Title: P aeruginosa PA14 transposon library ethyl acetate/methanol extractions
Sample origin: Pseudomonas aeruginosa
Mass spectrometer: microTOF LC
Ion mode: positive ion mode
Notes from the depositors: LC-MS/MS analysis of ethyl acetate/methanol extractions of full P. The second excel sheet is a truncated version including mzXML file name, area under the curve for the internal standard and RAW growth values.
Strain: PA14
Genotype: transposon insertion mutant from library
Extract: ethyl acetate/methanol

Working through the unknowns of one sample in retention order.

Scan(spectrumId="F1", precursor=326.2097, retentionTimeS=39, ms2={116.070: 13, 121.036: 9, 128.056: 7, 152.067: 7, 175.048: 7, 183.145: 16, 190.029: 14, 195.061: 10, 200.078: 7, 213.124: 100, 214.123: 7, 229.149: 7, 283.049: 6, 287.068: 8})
Ion formula probably C16H28N3O4+. (p = 0.60).
Fragment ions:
m/z 116.070 C5H10NO2+
m/z 152.067 C3H10N3O4+ loss of C13H18
m/z 213.124 C10H17N2O3+ loss of C6H11NO
m/z 214.123 C14H16NO+ loss of C2H12N2O3
Structure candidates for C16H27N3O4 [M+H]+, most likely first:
Ile-Pro-Pro, CCC(C)C(N)C(=O)N1CCCC1C(=O)N1CCCC1C(=O)O: 0.39
Leu-Pro-Pro, CC(C)CC(N)C(=O)N1CCCC1C(=O)N1CCCC1C(=O)O: 0.12
not listed: 0.49

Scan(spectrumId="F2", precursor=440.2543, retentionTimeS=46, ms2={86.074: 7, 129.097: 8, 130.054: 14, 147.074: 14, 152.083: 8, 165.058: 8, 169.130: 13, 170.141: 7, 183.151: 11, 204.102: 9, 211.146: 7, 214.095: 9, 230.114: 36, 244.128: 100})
Ion formula probably C20H34N5O6+. A better scan would help confirm this. (p = 0.69).
Fragment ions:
m/z 152.083 C7H10N3O+
m/z 204.102 C12H14NO2+
m/z 214.095 C7H12N5O3+
m/z 230.114 C9H16N3O4+
Structure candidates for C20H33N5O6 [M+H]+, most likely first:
CC(C)C(NC(=O)C1CCCN1)C(=O)N1CCCC1C(=O)NC(CCC(N)=O)C(=O)O (in silico): 0.15
not listed: 0.85

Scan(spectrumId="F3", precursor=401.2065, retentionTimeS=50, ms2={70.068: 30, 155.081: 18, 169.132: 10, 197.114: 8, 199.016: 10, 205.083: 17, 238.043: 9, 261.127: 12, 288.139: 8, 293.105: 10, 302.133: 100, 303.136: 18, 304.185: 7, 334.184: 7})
C17H29N4O7+; most likely C17H28N4O7 as [M+H]+. No structure assigned. A better scan would help confirm this. (p = 0.89).
Fragment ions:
m/z 155.081 C7H11N2O2+
m/z 169.132 C9H17N2O+
m/z 197.114 C6H17N2O5+
m/z 205.083 C7H13N2O5+ loss of C10H16N2O2
m/z 293.105 C15H17O6+ loss of C2H12N4O
m/z 302.133 C12H20N3O6+ loss of C5H9NO
m/z 304.185 C13H26N3O5+ loss of C4H3NO2
m/z 334.184 C15H28NO7+ loss of C2HN3
Structure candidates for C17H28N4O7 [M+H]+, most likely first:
CC(C)C(N)C(=O)N1CCCC1C(=O)NCC(=O)NC(CCC(=O)O)C(=O)O (in silico): 0.16
not listed: 0.84

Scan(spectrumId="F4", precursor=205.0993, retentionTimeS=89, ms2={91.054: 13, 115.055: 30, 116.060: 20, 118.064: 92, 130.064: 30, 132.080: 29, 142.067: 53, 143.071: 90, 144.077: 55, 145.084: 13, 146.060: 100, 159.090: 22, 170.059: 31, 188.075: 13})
[M+H]+ of C11H12N2O2, probably Tryptophan, NC(Cc1c[nH]c2ccccc12)C(=O)O. Class: Indoles and derivatives. (p = 0.70).
Fragment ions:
m/z 91.054 C7H7+ loss of C4H6N2O2
m/z 115.055 C9H7+ loss of C2H6N2O2
m/z 118.064 C8H8N+ from *c1c[nH]c2ccccc12
m/z 130.064 C9H8N+ indolylmethyl (quinolinium)
m/z 132.080 C9H10N+ from *Cc1c[nH]c2ccccc12
m/z 146.060 C9H8NO+ loss of C2H5NO
m/z 159.090 C10H11N2+ tryptophan immonium
m/z 170.059 C11H8NO+ loss of H2O + NH3
Structure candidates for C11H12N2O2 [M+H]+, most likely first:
Tryptophan, NC(Cc1c[nH]c2ccccc12)C(=O)O: 0.70
not listed: 0.30

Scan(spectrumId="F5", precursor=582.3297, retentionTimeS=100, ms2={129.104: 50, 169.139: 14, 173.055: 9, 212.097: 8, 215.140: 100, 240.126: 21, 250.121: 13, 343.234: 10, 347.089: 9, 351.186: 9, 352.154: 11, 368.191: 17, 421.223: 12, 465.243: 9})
C26H44N7O8+; most likely C26H43N7O8 as [M+H]+. No structure assigned. Class: Polypeptides. A better scan would help confirm this. (p = 0.82).
Fragment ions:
m/z 129.104 C6H13N2O+
m/z 215.140 C10H19N2O3+
m/z 240.126 C13H14N5+
m/z 351.186 C13H27N4O7+
Structure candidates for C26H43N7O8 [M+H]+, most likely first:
CC(C)C(NC(=O)C1CCCN1C(=O)C(CCCCN)NC(=O)C(CCC(N)=O)NC(=O)C1CCC(=O)N1)C(=O)O (in silico): 0.14
not listed: 0.86

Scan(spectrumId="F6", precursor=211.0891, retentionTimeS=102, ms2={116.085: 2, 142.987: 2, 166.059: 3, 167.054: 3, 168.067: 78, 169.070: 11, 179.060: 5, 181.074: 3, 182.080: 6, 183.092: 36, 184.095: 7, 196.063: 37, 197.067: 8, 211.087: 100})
[M+H]+ of C13H10N2O, probably Pyocyanin, C[n+]1c2ccccc2nc2c([O-])cccc21. (p = 0.89).
Fragment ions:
m/z 179.060 C12H7N2+ loss of CH4O
m/z 181.074 C12H9N2+ loss of CH2O
m/z 183.092 C12H11N2+ loss of CO
m/z 211.087 precursor
Structure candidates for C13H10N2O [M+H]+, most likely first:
Pyocyanin, C[n+]1c2ccccc2nc2c([O-])cccc21: 0.89
not listed: 0.11

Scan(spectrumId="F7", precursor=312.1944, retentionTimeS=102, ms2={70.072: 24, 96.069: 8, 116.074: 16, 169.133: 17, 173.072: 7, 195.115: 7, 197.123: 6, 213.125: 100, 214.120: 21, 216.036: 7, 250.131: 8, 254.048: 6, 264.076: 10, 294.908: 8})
Likely Val-pro-pro, CC(C)C(N)C(=O)N1CCCC1C(=O)N1CCCC1C(=O)O or a close isomer (C15H25N3O4, [M+H]+). (p = 0.71).
Fragment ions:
m/z 169.133 C9H17N2O+ loss of C6H9NO3
m/z 195.115 C10H15N2O2+ loss of C5H11NO2
m/z 213.125 C10H17N2O3+ loss of C5H9NO
Structure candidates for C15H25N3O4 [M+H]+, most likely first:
Val-pro-pro, CC(C)C(N)C(=O)N1CCCC1C(=O)N1CCCC1C(=O)O: 0.71
not listed: 0.29

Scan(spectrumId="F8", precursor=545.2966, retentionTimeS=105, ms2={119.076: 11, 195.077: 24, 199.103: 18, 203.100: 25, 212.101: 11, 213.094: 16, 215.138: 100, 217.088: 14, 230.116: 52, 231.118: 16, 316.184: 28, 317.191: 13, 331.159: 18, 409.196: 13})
C23H41N6O9+; most likely C23H40N6O9 as [M+H]+. No structure assigned. A better scan would help confirm this. (p = 0.93).
Fragment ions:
m/z 195.077 C9H11N2O3+
m/z 199.103 C4H15N4O5+
m/z 215.138 C10H19N2O3+
m/z 317.191 C12H25N6O4+
Structure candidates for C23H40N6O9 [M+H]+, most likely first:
CC(C)C(NC(=O)C1CCCN1C(=O)C(NC(=O)C(CCC(N)=O)NC(=O)C(N)C(C)O)C(C)O)C(=O)O (in silico): 0.19
not listed: 0.81

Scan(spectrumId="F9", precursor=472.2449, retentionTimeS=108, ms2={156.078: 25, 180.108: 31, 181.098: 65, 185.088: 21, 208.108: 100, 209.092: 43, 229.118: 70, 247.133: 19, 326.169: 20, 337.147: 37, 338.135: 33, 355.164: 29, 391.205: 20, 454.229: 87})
C20H34N5O8+; most likely C20H33N5O8 as [M+H]+. No structure assigned. A better scan would help confirm this. (p = 0.75).
Fragment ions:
m/z 156.078 C6H10N3O2+
m/z 181.098 C9H13N2O2+
m/z 208.108 C10H14N3O2+
m/z 209.092 C10H13N2O3+
m/z 229.118 C10H17N2O4+
m/z 247.133 C15H19O3+
m/z 338.135 C15H20N3O6+ loss of C5H14N2O2
m/z 391.205 C17H31N2O8+ loss of C3H3N3
m/z 454.229 C20H32N5O7+ loss of H2O

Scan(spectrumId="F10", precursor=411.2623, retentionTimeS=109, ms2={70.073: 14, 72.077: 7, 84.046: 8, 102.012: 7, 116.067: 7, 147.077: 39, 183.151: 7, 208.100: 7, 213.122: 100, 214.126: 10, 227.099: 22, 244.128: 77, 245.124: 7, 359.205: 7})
Ion formula probably C20H35N4O5+. A better scan would help confirm this. (p = 0.67).
Fragment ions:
m/z 84.046 C4H6NO+
m/z 147.077 C5H11N2O3+
m/z 183.151 C10H19N2O+
m/z 213.122 C10H17N2O3+ loss of C10H18N2O2
m/z 244.128 C10H18N3O4+ loss of C10H17NO
m/z 245.124 C9H17N4O4+ loss of C11H18O
m/z 359.205 C19H27N4O3+ loss of CH8O2
Structure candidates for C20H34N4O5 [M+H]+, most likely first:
CC(C)C(N)C(=O)NC(C(=O)N1CCCC1C(=O)N1CCCC1C(=O)O)C(C)C: 0.27
CC(C)C(N)C(=O)N1CCCC1C(=O)OC(=O)C1CCCN1C(=O)C(N)C(C)C: 0.05
not listed: 0.68

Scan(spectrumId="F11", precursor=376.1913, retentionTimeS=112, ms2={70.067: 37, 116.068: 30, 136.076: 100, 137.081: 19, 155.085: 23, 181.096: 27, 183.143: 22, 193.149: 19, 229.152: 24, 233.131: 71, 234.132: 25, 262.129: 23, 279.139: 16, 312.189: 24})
Ion formula probably C19H26N3O5+. A better scan would help confirm this. (p = 0.68).
Fragment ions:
m/z 136.076 C8H10NO+
m/z 155.085 C12H11+
m/z 181.096 C9H13N2O2+ loss of C10H13NO3
m/z 229.152 C11H21N2O3+ loss of C8H5NO2
Structure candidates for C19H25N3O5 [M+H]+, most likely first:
Pro-Tyr-Pro, O=C(NC(Cc1ccc(O)cc1)C(=O)N1CCCC1C(=O)O)C1CCCN1: 0.24
not listed: 0.76

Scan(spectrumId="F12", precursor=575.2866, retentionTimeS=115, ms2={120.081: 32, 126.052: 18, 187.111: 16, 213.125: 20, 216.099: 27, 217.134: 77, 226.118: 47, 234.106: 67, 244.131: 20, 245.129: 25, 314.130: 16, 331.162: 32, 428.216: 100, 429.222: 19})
Tentatively NC(=O)CCC(NC(=O)C1CCCN1C(=O)C1CCCN1C(=O)C(N)Cc1ccccc1)C(=O)NC(CO)C(=O)O or a related isomer (C27H38N6O8, [M+H]+). A better scan would help confirm this. (p = 0.66).
Fragment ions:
m/z 120.081 C8H10N+
m/z 187.111 C13H15O+
m/z 217.134 C13H17N2O+
m/z 226.118 C10H16N3O3+
m/z 234.106 C8H16N3O5+
m/z 245.129 C14H17N2O2+
Structure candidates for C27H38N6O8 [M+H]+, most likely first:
NC(=O)CCC(NC(=O)C1CCCN1C(=O)C1CCCN1C(=O)C(N)Cc1ccccc1)C(=O)NC(CO)C(=O)O: 0.66
not listed: 0.34

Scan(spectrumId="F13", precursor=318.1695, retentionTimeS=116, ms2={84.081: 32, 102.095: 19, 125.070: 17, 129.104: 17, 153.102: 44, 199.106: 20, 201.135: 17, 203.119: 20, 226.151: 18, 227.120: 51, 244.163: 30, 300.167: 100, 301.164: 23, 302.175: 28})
Ion formula probably C18H24NO4+. A better scan would help confirm this. Some main peaks are unassigned, so the spectrum may be mixed.

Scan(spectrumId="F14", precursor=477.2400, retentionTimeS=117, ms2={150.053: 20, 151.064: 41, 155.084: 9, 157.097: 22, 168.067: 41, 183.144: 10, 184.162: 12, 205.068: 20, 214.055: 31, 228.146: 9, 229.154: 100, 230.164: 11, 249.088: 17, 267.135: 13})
C20H37N4O7S+; most likely C20H36N4O7S as [M+H]+. No structure assigned. A better scan would help confirm this. (p = 0.83).
Fragment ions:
m/z 155.084 C12H11+
m/z 157.097 C7H13N2O2+
m/z 205.068 C12H13OS+
m/z 214.055 C9H12NO3S+
m/z 229.154 C11H21N2O3+
m/z 230.164 C14H20N3+
Structure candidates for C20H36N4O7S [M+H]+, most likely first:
CCC(C)C(NC(=O)C1CCCN1C(=O)C(CCS(C)=O)NC(=O)C(N)C(C)O)C(=O)O (in silico): 0.07
CC(C)CC(NC(=O)C1CCCN1C(=O)C(CCS(C)=O)NC(=O)C(N)C(C)O)C(=O)O (in silico): 0.03
not listed: 0.90

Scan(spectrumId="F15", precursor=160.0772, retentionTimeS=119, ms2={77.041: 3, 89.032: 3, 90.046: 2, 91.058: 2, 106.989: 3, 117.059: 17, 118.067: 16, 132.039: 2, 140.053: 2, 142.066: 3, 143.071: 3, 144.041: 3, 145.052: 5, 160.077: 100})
Ion formula C10H10NO+; adduct and structure open. A better scan would help confirm this.

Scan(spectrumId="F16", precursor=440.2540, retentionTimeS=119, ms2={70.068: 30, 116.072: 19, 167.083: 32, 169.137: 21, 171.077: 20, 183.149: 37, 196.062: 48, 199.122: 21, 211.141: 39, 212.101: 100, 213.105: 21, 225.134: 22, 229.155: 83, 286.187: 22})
C20H34N5O6+; most likely C20H33N5O6 as [M+H]+. No structure assigned. A better scan would help confirm this. (p = 0.86).
Fragment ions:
m/z 116.072 C5H10NO2+
m/z 167.083 C8H11N2O2+
m/z 171.077 C7H11N2O3+
m/z 183.149 C10H19N2O+
m/z 199.122 C13H15N2+
m/z 211.141 C6H19N4O4+
m/z 229.155 C11H21N2O3+
m/z 286.187 C12H24N5O3+ loss of C8H10O3
Structure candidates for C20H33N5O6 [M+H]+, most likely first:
CCC(C)C(N)C(=O)N1CCCC1C(=O)NC(CC(N)=O)C(=O)N1CCCC1C(=O)O (in silico): 0.05
CC(C)CC(N)C(=O)N1CCCC1C(=O)NC(CC(N)=O)C(=O)N1CCCC1C(=O)O (in silico): 0.05
not listed: 0.90

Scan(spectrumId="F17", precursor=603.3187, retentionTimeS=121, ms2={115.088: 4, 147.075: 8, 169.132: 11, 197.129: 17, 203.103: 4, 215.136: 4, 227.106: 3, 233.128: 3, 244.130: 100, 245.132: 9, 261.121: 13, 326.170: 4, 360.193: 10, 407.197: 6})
Likely CC(C)C(N)C(=O)N1CCCC1C(=O)NC(Cc1ccc(O)cc1)C(=O)N1CCCC1C(=O)NC(CCC(N)=O)C(=O)O or a close isomer (C29H42N6O8, [M+H]+). A better scan would help confirm this. (p = 0.73).
Fragment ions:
m/z 197.129 C10H17N2O2+
Structure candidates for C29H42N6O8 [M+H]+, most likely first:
CC(C)C(N)C(=O)N1CCCC1C(=O)NC(Cc1ccc(O)cc1)C(=O)N1CCCC1C(=O)NC(CCC(N)=O)C(=O)O: 0.73
not listed: 0.27

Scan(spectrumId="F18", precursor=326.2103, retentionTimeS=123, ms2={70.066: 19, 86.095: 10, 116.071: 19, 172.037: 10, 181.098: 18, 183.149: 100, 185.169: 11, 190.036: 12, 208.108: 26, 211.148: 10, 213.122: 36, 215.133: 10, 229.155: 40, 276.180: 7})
Ion formula probably C16H28N3O4+. A better scan would help confirm this. (p = 0.75).
Fragment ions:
m/z 70.066 C4H8N+
m/z 86.095 C5H12N+
m/z 116.071 C5H10NO2+
m/z 181.098 C9H13N2O2+ loss of C7H15NO2
m/z 183.149 C10H19N2O+ loss of C6H9NO3
m/z 208.108 C10H14N3O2+ loss of C6H14O2
m/z 213.122 C10H17N2O3+ loss of C6H11NO
m/z 229.155 C11H21N2O3+ loss of C5H7NO
Structure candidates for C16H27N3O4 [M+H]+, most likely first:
Ile-Pro-Pro, CCC(C)C(N)C(=O)N1CCCC1C(=O)N1CCCC1C(=O)O: 0.13
Leu-Pro-Pro, CC(C)CC(N)C(=O)N1CCCC1C(=O)N1CCCC1C(=O)O: 0.11
Pro-Ile-Pro, CCC(C)C(NC(=O)C1CCCN1)C(=O)N1CCCC1C(=O)O: 0.06
Pro-Leu-Pro, CC(C)CC(NC(=O)C1CCCN1)C(=O)N1CCCC1C(=O)O: 0.04
not listed: 0.66

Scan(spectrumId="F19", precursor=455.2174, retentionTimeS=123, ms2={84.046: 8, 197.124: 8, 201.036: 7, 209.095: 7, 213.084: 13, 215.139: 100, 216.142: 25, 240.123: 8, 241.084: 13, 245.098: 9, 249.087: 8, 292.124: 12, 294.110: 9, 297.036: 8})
C20H31N4O8+; most likely C20H30N4O8 as [M+H]+. No structure assigned. A better scan would help confirm this. (p = 0.91).
Fragment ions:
m/z 84.046 C4H6NO+
m/z 197.124 C5H17N4O4+
m/z 209.095 C15H13O+
m/z 213.084 C4H13N4O6+
m/z 215.139 C10H19N2O3+
m/z 240.123 C12H18NO4+
m/z 249.087 C12H13N2O4+
m/z 297.036 C11H9N2O8+ loss of C9H22N2
Structure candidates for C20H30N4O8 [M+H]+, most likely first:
CC(C)C(NC(=O)C1CCCN1C(=O)C(CCC(=O)O)NC(=O)C1CCC(=O)N1)C(=O)O (in silico): 0.20
not listed: 0.80

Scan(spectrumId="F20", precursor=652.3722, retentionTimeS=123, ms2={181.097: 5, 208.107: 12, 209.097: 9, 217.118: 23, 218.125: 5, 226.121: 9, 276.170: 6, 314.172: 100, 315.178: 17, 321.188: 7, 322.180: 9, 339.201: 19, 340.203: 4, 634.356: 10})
C30H50N7O9+; most likely C30H49N7O9 as [M+H]+. No structure assigned. (p = 0.90).
Fragment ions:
m/z 181.097 C9H13N2O2+
m/z 208.107 C10H14N3O2+
m/z 226.121 C15H16NO+
m/z 634.356 C30H48N7O8+ loss of H2O
Structure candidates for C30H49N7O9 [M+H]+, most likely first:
CC(C)CC(NC(=O)C1CCCN1C(=O)C(N)CCC(N)=O)C(=O)N1CCCC1C(=O)N1CCCC1C(=O)NC(C(=O)O)C(C)O (in silico): 0.13
not listed: 0.87

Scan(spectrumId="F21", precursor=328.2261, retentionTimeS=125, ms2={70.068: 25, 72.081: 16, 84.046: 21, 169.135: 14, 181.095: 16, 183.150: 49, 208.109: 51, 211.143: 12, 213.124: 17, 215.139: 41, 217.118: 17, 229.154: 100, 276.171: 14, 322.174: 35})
Ion formula probably C16H30N3O4+. (p = 0.58).
Fragment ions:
m/z 72.081 C4H10N+
m/z 84.046 C4H6NO+
m/z 169.135 C9H17N2O+ loss of C7H13NO3
m/z 181.095 C9H13N2O2+ loss of C7H17NO2
m/z 183.150 C10H19N2O+ loss of C6H11NO3
m/z 211.143 C11H19N2O2+ loss of C5H11NO2
m/z 213.124 C10H17N2O3+ loss of C6H13NO
m/z 215.139 C10H19N2O3+ loss of C6H11NO
m/z 217.118 C9H17N2O4+ loss of C7H13N
m/z 229.154 C11H21N2O3+ loss of C5H9NO
m/z 276.171 C15H22N3O2+ loss of CH8O2
Structure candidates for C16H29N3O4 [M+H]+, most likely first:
CCC(C)C(NC(=O)C1CCCN1C(=O)C(N)C(C)C)C(=O)O: 0.21
Diprotin B, CC(C)CC(NC(=O)C1CCCN1C(=O)C(N)C(C)C)C(=O)O: 0.10
Ile-Pro-Val, CCC(C)C(N)C(=O)N1CCCC1C(=O)NC(C(=O)O)C(C)C: 0.05
not listed: 0.64

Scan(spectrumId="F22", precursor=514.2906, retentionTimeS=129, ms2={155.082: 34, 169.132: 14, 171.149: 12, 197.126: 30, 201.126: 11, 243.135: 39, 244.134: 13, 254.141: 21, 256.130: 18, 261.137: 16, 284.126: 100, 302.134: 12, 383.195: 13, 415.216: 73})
C23H40N5O8+; most likely C23H39N5O8 as [M+H]+. No structure assigned. A better scan would help confirm this. (p = 0.73).
Fragment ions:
m/z 155.082 C7H11N2O2+
m/z 171.149 C9H19N2O+
m/z 244.134 C15H18NO2+
m/z 284.126 C12H18N3O5+
m/z 415.216 C18H31N4O7+ loss of C5H9NO

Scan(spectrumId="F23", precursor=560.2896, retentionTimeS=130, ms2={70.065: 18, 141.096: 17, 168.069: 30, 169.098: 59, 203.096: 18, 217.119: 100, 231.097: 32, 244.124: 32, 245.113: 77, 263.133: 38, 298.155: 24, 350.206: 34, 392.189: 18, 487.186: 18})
C24H42N5O10+; most likely C24H41N5O10 as [M+H]+. No structure assigned. A better scan would help confirm this. (p = 0.80).
Fragment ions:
m/z 70.065 C4H8N+
m/z 169.098 C8H13N2O2+
m/z 217.119 C9H17N2O4+
m/z 231.097 C9H15N2O5+
m/z 244.124 C5H18N5O6+
m/z 245.113 C10H17N2O5+
m/z 263.133 C9H19N4O5+
m/z 298.155 C17H20N3O2+
m/z 392.189 C17H30NO9+ loss of C7H12N4O
Structure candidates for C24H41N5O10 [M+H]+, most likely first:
CCC(C)C(NC(=O)C(CCC(=O)O)NC(=O)C(N)C(C)O)C(=O)N1CCCC1C(=O)NC(C(=O)O)C(C)O (in silico): 0.09
CC(C)CC(NC(=O)C(CCC(=O)O)NC(=O)C(N)C(C)O)C(=O)N1CCCC1C(=O)NC(C(=O)O)C(C)O (in silico): 0.05
not listed: 0.86

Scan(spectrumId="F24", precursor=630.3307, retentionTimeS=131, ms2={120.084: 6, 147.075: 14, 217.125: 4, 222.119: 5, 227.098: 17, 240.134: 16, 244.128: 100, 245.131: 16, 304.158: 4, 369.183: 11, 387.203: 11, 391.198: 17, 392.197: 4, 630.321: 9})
C30H44N7O8+; most likely C30H43N7O8 as [M+H]+. No structure assigned. A better scan would help confirm this. (p = 0.86).
Fragment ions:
m/z 222.119 C6H16N5O4+
m/z 227.098 C5H15N4O6+
m/z 240.134 C11H18N3O3+
m/z 369.183 C21H25N2O4+
m/z 630.321 precursor
Structure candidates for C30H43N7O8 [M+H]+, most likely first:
NCCCCC(NC(=O)C1CCC(=O)N1)C(=O)NC(Cc1ccccc1)C(=O)N1CCCC1C(=O)NC(CCC(N)=O)C(=O)O (in silico): 0.19
not listed: 0.81

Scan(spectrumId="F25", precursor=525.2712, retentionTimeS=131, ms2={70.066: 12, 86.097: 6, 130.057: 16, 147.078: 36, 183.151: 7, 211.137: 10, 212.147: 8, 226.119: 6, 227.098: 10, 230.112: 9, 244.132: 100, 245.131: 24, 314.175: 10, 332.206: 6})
C23H37N6O8+; most likely C23H36N6O8 as [M+H]+. No structure assigned. Class: Polypeptides. A better scan would help confirm this. (p = 0.78).
Fragment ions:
m/z 70.066 C4H8N+
m/z 86.097 C5H12N+
m/z 147.078 C5H11N2O3+
m/z 183.151 C10H19N2O+
m/z 226.119 C10H16N3O3+
m/z 227.098 C5H15N4O6+
m/z 244.132 C15H18NO2+
m/z 314.175 C19H24NO3+

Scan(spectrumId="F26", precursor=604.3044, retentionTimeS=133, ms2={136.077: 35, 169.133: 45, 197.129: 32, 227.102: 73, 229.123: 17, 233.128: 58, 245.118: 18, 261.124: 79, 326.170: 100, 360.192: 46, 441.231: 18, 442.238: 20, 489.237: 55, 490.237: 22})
Likely beta-casochemotide-1, CC(C)C(NC(=O)C1CCCN1C(=O)C(N)Cc1ccc(O)cc1)C(=O)NC(CCC(=O)O)C(=O)N1CCCC1C(=O)O or a close isomer (C29H41N5O9, [M+H]+). Class: Polypeptides. (p = 0.73).
Fragment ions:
m/z 136.077 C8H10NO+
m/z 169.133 C9H17N2O+
m/z 197.129 C10H17N2O2+
m/z 227.102 C10H15N2O4+
m/z 229.123 C15H17O2+
m/z 233.128 C13H17N2O2+
m/z 245.118 C15H17O3+
m/z 489.237 C24H33N4O7+ loss of C5H9NO2
m/z 490.237 C28H32N3O5+ loss of CH10N2O4
Structure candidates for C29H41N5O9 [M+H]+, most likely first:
beta-casochemotide-1, CC(C)C(NC(=O)C1CCCN1C(=O)C(N)Cc1ccc(O)cc1)C(=O)NC(CCC(=O)O)C(=O)N1CCCC1C(=O)O: 0.73
not listed: 0.27

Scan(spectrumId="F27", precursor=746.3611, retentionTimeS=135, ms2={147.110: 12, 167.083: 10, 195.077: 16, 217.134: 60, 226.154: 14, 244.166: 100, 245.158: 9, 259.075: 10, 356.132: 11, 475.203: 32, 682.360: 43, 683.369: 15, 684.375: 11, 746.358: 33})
C35H52N7O9S+; most likely C35H51N7O9S as [M+H]+. No structure assigned. A better scan would help confirm this. (p = 0.72).
Fragment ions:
m/z 167.083 C8H11N2O2+
m/z 195.077 C9H11N2O3+
m/z 217.134 C13H17N2O+
m/z 226.154 C11H20N3O2+
m/z 244.166 C11H22N3O3+
m/z 683.369 C35H51N6O8+ loss of HNOS
m/z 684.375 C34H50N7O8+ loss of CH2OS
m/z 746.358 precursor
Structure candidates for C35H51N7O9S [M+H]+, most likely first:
CS(=O)CCC(NC(=O)C1CCC(=O)N1)C(=O)N1CCCC1C(=O)NC(Cc1ccccc1)C(=O)N1CCCC1C(=O)NC(CCCCN)C(=O)O (in silico): 0.14
not listed: 0.86

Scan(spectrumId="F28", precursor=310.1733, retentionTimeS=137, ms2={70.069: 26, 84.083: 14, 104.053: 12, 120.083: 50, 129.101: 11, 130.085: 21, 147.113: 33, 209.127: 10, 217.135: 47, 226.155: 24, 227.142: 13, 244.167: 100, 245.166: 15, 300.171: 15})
Ion formula probably C19H21FN3+. A better scan would help confirm this. Some main peaks are unassigned, so the spectrum may be mixed.

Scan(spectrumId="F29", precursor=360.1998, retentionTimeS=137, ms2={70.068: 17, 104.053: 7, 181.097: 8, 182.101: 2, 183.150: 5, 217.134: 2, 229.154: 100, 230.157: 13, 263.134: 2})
Ion formula probably C16H30N3O4S+. A better scan would help confirm this. (p = 0.62).
Fragment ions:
m/z 104.053 C4H10NS+
m/z 181.097 C9H13N2O2+ loss of C7H17NO2S
m/z 183.150 C10H19N2O+ loss of C6H11NO3S
m/z 229.154 C11H21N2O3+ loss of C5H9NOS
Structure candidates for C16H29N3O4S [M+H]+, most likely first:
Met-Pro-Ile, CCC(C)C(NC(=O)C1CCCN1C(=O)C(N)CCSC)C(=O)O: 0.21
Met-Pro-Leu, CSCCC(N)C(=O)N1CCCC1C(=O)NC(CC(C)C)C(=O)O: 0.05
CSCCC(N)C(=O)N1CCC(C(=O)NC(C(=O)O)C(C)C)CC1: 0.03
not listed: 0.71
